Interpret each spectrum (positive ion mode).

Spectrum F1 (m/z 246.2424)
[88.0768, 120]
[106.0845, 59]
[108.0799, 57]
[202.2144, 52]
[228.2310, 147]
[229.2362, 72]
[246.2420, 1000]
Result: The ion is C14H32NO2+. A better scan would help confirm this. Observed at 4.6 min.

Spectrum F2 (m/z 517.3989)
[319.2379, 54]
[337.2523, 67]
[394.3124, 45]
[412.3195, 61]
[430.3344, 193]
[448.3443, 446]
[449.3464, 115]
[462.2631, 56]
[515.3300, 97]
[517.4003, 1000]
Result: Not annotated. Observed at 4.5 min.

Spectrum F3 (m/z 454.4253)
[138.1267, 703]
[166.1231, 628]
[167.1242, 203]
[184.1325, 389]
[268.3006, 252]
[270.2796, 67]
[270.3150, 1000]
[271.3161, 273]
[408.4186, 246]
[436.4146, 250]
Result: [M+H]+ of C28H55NO3; a weak lead is 10-(octadecylamino)-10-oxodecanoic acid, CCCCCCCCCCCCCCCCCCNC(=O)CCCCCCCCC(=O)O or something close to it. Likely class: Fatty Acyls. Confidence 0.68. Observed at 9.2 min.
Assigned peaks: 138.1267 C9H16N+; 166.1231 C10H16NO+; 184.1325 C10H18NO2+; 268.3006 C18H38N+; 270.2796 C17H36NO+; 270.3150 C18H40N+; 408.4186 C27H54NO+ loss of CH2O2; 436.4146 C28H54NO2+ loss of H2O
Structure candidates for C28H55NO3 [M+H]+, most likely first: 10-(octadecylamino)-10-oxodecanoic acid, CCCCCCCCCCCCCCCCCCNC(=O)CCCCCCCCC(=O)O: 0.68; none of these: 0.32

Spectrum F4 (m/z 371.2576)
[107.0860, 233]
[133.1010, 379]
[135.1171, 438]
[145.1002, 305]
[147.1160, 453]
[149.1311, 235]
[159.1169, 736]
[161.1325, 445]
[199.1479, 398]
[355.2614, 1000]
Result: The ion is C24H35O3+. Confidence 0.96. Observed at 5.0 min.
Assigned peaks: 107.0860 C8H11+; 133.1010 C10H13+; 135.1171 C10H15+; 145.1002 C11H13+; 147.1160 C11H15+; 159.1169 C12H15+; 161.1325 C12H17+; 199.1479 C15H19+
Structure candidates for C24H38O5 [M+H-2H2O]+, most likely first: CC(CCC(=O)O)C1CCC2C3C(O)C(=O)C4CC(O)CCC4(C)C3CCC12C: 0.10; none of these: 0.90

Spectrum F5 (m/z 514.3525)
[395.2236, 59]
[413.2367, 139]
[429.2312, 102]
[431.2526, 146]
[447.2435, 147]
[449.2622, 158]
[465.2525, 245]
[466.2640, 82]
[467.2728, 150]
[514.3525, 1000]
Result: Tentative composition C31H48NO5+. This ion alone may not settle the call. Much of the strong signal is not assigned to this ion. Observed at 5.5 min.

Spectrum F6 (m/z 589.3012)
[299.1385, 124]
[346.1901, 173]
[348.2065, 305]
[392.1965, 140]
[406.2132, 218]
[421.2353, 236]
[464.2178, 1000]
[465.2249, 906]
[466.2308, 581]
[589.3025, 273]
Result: Ion C33H41N4O6+, likely [M+H]+ of C33H40N4O6; structure open. Confidence 0.87. Observed at 4.6 min.
Assigned peaks: 299.1385 C17H19N2O3+; 346.1901 C22H24N3O+; 348.2065 C22H26N3O+; 392.1965 C23H26N3O3+; 406.2132 C24H28N3O3+; 464.2178 C26H30N3O5+; 589.3025 precursor
Structure candidates for C33H40N4O6 [M+H]+, most likely first: CC=C1C(=CC2=NC(=Cc3[nH]c(CC4NC(=O)C(CC)=C4C)c(C)c3CCC(=O)O)C(CCC(=O)O)=C2C)NC(=O)C1C (in silico): 0.13; none of these: 0.87

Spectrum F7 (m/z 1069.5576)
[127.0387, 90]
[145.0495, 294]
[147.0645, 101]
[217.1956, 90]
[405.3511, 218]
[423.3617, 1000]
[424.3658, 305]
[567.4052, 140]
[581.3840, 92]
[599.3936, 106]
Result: [M+H]+ of C54H84O21; probably Soyasaponin bg, CC1=C(O)C(=O)CC(OC2CC(C)(C)CC3C4=CCC5C6(C)CCC(OC7OC(C(=O)O)C(O)C(O)C7OC7OC(CO)C(O)C(O)C7OC7OC(C)C(O)C(O)C7O)C(C)(CO)C6CCC5(C)C4(C)CCC23C)O1 or a near isomer. Confidence 0.72. Observed at 5.6 min.
Assigned peaks: 127.0387 C6H7O3+; 145.0495 C6H9O4+; 147.0645 C6H11O4+; 217.1956 C16H25+; 405.3511 C30H45+; 423.3617 C30H47O+; 599.3936 C36H55O7+
Structure candidates for C54H84O21 [M+H]+, most likely first: Soyasaponin bg, CC1=C(O)C(=O)CC(OC2CC(C)(C)CC3C4=CCC5C6(C)CCC(OC7OC(C(=O)O)C(O)C(O)C7OC7OC(CO)C(O)C(O)C7OC7OC(C)C(O)C(O)C7O)C(C)(CO)C6CCC5(C)C4(C)CCC23C)O1: 0.72; none of these: 0.28

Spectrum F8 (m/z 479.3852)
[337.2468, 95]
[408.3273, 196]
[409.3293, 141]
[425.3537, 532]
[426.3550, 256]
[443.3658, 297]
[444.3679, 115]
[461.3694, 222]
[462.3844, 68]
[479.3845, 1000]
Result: [M+H]+ of C28H50N2O4; probably Putrescine-CA, CC(CCC(=O)NCCCCN)C1CCC2C3C(O)CC4CC(O)CCC4(C)C3CC(O)C12C or a near isomer. Observed at 4.4 min.

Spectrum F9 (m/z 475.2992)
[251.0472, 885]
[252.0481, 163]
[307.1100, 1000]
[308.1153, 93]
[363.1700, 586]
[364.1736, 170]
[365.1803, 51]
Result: Ion C28H44O4P+, likely [M+H]+ of C28H43O4P; structure open. Likely class: Organic phosphoric acids and derivatives. Confidence 0.90. Observed at 8.0 min.
Assigned peaks: 251.0472 C12H12O4P+; 307.1100 C16H20O4P+; 363.1700 C20H28O4P+
Structure candidates for C28H43O4P [M+H]+, most likely first: bis(2,4-ditert-butylphenyl) hydrogen phosphate, CC(C)(C)c1ccc(OP(=O)(O)Oc2ccc(C(C)(C)C)cc2C(C)(C)C)c(C(C)(C)C)c1: 0.30; bis(2,6-ditert-butylphenyl) hydrogen phosphate, CC(C)(C)c1cccc(C(C)(C)C)c1OP(=O)(O)Oc1c(C(C)(C)C)cccc1C(C)(C)C: 0.07; CC(C)(C)CC(C)(C)c1ccc(OP(=O)(O)Oc2ccc(C(C)(C)CC(C)(C)C)cc2)cc1: 0.04; bis(3,5-ditert-butylphenyl) hydrogen phosphate, CC(C)(C)c1cc(OP(=O)(O)Oc2cc(C(C)(C)C)cc(C(C)(C)C)c2)cc(C(C)(C)C)c1: 0.03; none of these: 0.56

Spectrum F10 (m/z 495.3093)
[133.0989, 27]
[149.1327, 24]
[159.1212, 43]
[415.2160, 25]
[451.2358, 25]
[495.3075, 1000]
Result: Tentative composition C29H44NaO5+. This ion alone may not settle the call. Observed at 5.2 min.

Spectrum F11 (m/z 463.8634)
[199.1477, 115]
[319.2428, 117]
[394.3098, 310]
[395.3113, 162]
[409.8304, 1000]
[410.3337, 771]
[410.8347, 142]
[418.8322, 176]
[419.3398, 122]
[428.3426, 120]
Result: Mass differences fit 3 H2O to 409.8304. Observed at 5.5 min.

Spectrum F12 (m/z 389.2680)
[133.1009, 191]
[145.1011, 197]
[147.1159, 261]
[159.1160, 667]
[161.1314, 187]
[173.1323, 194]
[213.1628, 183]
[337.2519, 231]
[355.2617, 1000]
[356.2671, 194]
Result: The ion is C24H37O4+. Likely class: Steroids and steroid derivatives. Confidence 0.99. Observed at 5.0 min.
Assigned peaks: 133.1009 C10H13+; 145.1011 C11H13+; 147.1159 C11H15+; 159.1160 C12H15+; 161.1314 C12H17+; 173.1323 C13H17+; 213.1628 C16H21+

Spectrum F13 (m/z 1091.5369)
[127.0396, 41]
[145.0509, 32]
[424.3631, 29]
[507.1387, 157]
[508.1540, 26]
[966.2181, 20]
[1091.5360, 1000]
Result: [M+Na]+ of C54H84O21; a weak lead is Soyasaponin bg, CC1=C(O)C(=O)CC(OC2CC(C)(C)CC3C4=CCC5C6(C)CCC(OC7OC(C(=O)O)C(O)C(O)C7OC7OC(CO)C(O)C(O)C7OC7OC(C)C(O)C(O)C7O)C(C)(CO)C6CCC5(C)C4(C)CCC23C)O1 or something close to it. Confidence 0.67. Observed at 5.6 min.
Assigned peaks: 127.0396 C6H7O3+; 508.1540 C22H29NaO12+•; 1091.5360 precursor
Structure candidates for C54H84O21 [M+Na]+, most likely first: Soyasaponin bg, CC1=C(O)C(=O)CC(OC2CC(C)(C)CC3C4=CCC5C6(C)CCC(OC7OC(C(=O)O)C(O)C(O)C7OC7OC(CO)C(O)C(O)C7OC7OC(C)C(O)C(O)C7O)C(C)(CO)C6CCC5(C)C4(C)CCC23C)O1: 0.67; none of these: 0.33

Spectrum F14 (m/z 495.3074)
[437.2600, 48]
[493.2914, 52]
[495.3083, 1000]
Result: Tentative composition C29H44NaO5+. A better scan would help confirm this. Observed at 6.0 min.

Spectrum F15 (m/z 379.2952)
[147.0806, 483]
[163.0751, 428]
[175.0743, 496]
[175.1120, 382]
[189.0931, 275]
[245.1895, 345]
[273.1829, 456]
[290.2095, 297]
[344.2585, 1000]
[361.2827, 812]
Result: Tentative composition C22H39N2O3+. Observed at 4.9 min.

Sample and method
Source: Mus musculus
Acquired on: maXis
Extract: 50% methanol
Latitude and longitude as deposited: 34.15 N, 118.14 W
Treatment: control (no stimulation)
Method: C18 UHPLC maXis positive
Time: pre-injection day 1
Material: fecal pellet
Genotype: ChAT-Cre
Title: Caltech - Metabolomics Mouse Gut Samples
Tags: mouse, fecal, cecum
Repository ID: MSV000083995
